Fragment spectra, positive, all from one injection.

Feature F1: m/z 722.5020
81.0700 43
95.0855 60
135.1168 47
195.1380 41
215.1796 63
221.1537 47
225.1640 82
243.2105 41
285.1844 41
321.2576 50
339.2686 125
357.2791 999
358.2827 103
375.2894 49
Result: Ranked ion formulas (unconfirmed): C35H73NNaO12+ (score 0.09, explains 100%). Fragments with one fitting formula: 95.0855 C7H11+. tR 342 s.

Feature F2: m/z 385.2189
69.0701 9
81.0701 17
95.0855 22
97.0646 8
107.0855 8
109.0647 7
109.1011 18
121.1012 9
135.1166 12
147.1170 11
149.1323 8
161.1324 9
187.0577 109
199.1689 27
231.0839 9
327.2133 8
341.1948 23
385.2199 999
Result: Ranked ion formulas (unconfirmed): C24H33O2S+ (score 0.84, explains 100%); C18H34NaO7+ (score 0.08, explains 100%). Assuming C24H33O2S+: fragment formulas: 341.1948 C22H29OS+, 199.1689 C12H23O2+, 187.0577 C12H11S+. tR 355 s.

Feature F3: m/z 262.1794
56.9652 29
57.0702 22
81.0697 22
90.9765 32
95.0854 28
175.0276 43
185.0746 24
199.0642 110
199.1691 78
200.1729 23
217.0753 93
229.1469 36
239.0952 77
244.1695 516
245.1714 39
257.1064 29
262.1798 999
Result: Best ion formula, uncertain: C16H24NO2+. A better scan would help confirm this. tR 355 s.

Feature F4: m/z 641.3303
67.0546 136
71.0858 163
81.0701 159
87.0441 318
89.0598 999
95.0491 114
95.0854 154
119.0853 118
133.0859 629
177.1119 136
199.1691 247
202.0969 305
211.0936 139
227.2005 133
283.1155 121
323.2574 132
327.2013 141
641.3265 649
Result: Best ion formula, uncertain: C32H45N6O8+. The call may need more than this one scan. tR 357 s.

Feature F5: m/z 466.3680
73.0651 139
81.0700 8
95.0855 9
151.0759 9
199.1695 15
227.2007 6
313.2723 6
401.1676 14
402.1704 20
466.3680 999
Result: Ranked ion formulas (unconfirmed): C31H48NO2+ (score 0.76, explains 71%). Assuming C31H48NO2+: fragments: 199.1695 C12H23O2+, 151.0759 C9H11O2+, 95.0855 C7H11+, 73.0651 C4H9O+. tR 359 s.

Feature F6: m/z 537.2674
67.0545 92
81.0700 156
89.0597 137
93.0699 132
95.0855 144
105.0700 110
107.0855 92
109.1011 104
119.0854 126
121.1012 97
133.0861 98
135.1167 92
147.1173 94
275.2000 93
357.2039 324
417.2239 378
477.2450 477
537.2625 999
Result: Ranked ion formulas (unconfirmed): C26H42NaO10+ (score 0.09, explains 100%). Losses from the precursor: C2H4O2 to 477.2450, C6H12O6 to 357.2039. Fragments with one fitting formula: 121.1012 C9H13+, 119.0854 C9H11+, 109.1011 C8H13+, 105.0700 C8H9+, 95.0855 C7H11+, 93.0699 C7H9+, 89.0597 C4H9O2+, 81.0700 C6H9+. tR 360 s.

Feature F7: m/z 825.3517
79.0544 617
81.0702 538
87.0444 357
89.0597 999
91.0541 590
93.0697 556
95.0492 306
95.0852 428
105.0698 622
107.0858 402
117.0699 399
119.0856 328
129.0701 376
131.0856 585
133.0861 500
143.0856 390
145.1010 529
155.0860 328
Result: Fragments with one fitting formula: 145.1010 C11H13+, 131.0856 C10H11+, 105.0698 C8H9+, 93.0697 C7H9+, 91.0541 C7H7+, 89.0597 C4H9O2+, 81.0702 C6H9+, 79.0544 C6H7+. tR 362 s.

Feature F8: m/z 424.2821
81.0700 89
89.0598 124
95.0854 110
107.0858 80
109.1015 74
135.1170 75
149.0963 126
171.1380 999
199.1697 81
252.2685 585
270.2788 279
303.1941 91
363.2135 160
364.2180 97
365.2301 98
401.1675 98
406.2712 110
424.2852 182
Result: A weak lead: LPE O-15:1, C20H42NO6P, [M+H]+. A better scan would help confirm this. tR 363 s.

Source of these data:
Source: Homo sapiens
Instrument: Q Exactive
Study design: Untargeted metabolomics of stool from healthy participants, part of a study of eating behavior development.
Extract: ethanol-water (9:1)
Clinical group: healthy
Material: stool
Method: C18 RP-UHPLC, Q Exactive, positive mode
Study: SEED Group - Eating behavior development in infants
Tags: Metabolomics
MassIVE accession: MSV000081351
